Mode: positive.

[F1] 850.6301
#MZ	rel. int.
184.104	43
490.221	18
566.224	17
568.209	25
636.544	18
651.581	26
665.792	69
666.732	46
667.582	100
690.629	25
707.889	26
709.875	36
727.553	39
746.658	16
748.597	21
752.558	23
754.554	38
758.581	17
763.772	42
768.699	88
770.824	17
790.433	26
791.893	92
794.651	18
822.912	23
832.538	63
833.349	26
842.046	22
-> Ion formula probably C49H89NO8P+. A better scan would help confirm this. Some main peaks are unassigned, so the spectrum may be mixed. RT 3291 s.

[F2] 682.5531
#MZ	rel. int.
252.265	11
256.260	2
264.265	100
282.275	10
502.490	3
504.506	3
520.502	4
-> Reads as inorganic or metal-containing ion. A better scan would help confirm this. Confidence 0.78. RT 2515 s.

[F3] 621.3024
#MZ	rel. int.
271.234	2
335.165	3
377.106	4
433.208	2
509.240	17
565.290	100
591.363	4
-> Ranked ion formulas (unconfirmed): C31H45N2O11+, score 0.09. RT 2415 s.

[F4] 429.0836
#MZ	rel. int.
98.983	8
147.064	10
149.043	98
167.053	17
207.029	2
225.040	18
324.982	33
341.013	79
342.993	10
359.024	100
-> Likely magnesium adduct ion: MgC18H19N3O6S+. Confidence 0.51. RT 3036 s.

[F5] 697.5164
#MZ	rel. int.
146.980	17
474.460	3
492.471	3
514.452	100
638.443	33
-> Mass differences fit C3H9N to 638.443. Ranked ion formulas (unconfirmed): C42H69N2O6+, score 0.18. RT 2726 s.

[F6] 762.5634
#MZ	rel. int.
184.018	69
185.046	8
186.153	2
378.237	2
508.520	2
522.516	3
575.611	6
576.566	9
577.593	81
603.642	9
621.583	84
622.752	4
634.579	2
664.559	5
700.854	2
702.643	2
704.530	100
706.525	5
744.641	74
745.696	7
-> Ion formula probably C41H81NO9P+. A better scan would help confirm this. RT 2903 s.

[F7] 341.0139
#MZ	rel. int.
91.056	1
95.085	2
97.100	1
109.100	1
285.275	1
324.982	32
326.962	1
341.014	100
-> Ranked ion formulas (unconfirmed): C13H9O11+, score 0.50. RT 3038 s.

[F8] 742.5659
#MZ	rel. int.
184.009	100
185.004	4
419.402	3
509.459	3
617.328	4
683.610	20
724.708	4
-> Ion formula probably C40H80NNaO7P+. The selected precursor is its M+2 isotope peak. RT 3203 s.

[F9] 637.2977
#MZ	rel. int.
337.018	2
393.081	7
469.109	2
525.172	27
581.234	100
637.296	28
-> Mass differences fit C4H8 to 581.234. Ranked ion formulas (unconfirmed): C34H46NaO10+, score 0.50; C31H45N2O12+, score 0.15. RT 2433 s.

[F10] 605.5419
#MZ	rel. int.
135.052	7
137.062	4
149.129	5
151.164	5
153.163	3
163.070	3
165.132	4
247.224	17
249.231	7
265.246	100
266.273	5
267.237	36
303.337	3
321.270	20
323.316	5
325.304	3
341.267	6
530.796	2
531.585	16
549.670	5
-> Ion formula probably C39H71O4+. The selected precursor is its M+2 isotope peak. RT 3283 s.

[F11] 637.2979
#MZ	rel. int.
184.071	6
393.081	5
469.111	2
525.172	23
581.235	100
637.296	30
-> Mass differences fit C4H8 to 581.235. Ranked ion formulas (unconfirmed): C34H46NaO10+, score 0.20. RT 2507 s.

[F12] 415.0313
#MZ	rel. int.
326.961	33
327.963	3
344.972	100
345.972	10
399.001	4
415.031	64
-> Reads as inorganic or metal-containing ion. Confidence 0.80. RT 3343 s.

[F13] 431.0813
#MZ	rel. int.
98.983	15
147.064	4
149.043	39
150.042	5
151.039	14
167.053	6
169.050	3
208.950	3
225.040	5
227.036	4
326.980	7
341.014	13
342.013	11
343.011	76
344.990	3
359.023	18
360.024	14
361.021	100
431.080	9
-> Reads as inorganic or metal-containing ion. A better scan would help confirm this. Confidence 0.74. RT 3042 s.

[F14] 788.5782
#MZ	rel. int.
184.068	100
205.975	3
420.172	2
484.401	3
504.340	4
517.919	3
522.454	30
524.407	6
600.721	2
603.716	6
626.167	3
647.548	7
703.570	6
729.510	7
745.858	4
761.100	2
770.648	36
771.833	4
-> Ion formula probably C43H83NO9P+. Some main peaks are unassigned, so the spectrum may be mixed. RT 2954 s.

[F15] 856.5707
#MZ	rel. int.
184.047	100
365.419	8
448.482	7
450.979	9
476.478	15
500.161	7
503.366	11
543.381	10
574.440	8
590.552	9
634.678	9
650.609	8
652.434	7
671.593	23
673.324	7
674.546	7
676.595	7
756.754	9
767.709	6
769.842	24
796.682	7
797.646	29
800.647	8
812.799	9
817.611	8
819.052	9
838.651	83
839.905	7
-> Ion formula probably C44H84NNaO11P+. This ion alone may not settle the call. RT 2950 s.

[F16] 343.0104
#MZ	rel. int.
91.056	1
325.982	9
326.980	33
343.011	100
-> Reads as inorganic or metal-containing ion. Confidence 0.80. RT 3043 s.

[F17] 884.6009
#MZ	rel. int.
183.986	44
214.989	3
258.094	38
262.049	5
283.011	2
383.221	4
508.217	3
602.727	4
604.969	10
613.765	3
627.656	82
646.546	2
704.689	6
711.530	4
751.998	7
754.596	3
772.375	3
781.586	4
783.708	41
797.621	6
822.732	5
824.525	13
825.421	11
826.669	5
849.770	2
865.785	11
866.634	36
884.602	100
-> Ion formula probably C48H87NO11P+. A better scan would help confirm this. RT 3108 s.

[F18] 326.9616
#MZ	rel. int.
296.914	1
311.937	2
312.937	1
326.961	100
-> Reads as inorganic or metal-containing ion. A better scan would help confirm this. Confidence 0.78. RT 3348 s.

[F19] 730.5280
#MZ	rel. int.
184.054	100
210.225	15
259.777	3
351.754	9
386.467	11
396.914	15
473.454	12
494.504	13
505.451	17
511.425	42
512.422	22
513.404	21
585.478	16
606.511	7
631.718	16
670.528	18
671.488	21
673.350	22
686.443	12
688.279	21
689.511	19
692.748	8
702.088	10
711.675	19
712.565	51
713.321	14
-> Ion formula probably C44H68N5O4+. RT 2910 s.

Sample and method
Sample origin: Homo sapiens
Mass spectrometer: LTQ Orbitrap Velos
Preparation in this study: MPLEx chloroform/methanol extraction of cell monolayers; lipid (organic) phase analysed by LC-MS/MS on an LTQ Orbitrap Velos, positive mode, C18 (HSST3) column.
Sample: time: 7 h; material: cultured lung cells, lipid extract; method: lipidomics LC-MS/MS, positive mode, C18 column, LTQ Orbitrap Velos; strain: Calu-3; extract: MPLEx chloroform/methanol, organic phase (lipids); treatment: pandemic H1N1 influenza virus (Cal04)
Project: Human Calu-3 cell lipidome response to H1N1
